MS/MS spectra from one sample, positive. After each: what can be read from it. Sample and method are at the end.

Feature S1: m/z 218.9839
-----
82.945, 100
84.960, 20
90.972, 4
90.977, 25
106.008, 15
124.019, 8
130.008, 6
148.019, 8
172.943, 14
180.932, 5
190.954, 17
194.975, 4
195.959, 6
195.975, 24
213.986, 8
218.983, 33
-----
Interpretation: Likely inorganic or metal-containing ion. Retention time: 0.6 min.

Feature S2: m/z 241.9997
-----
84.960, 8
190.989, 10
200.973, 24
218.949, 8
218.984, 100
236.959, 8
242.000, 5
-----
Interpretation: Likely inorganic or metal-containing ion. Retention time: 0.6 min.

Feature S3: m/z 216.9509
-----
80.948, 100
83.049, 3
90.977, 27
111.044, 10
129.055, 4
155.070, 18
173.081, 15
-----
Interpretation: Likely inorganic or metal-containing ion. Retention time: 0.6 min.

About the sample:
Source given for the study: environmental samples
MS platform: Q Exactive
Setting: coral reef
Material: reef water dissolved organic matter
Data set: Moorea2021 Diel PearlJam Recharge
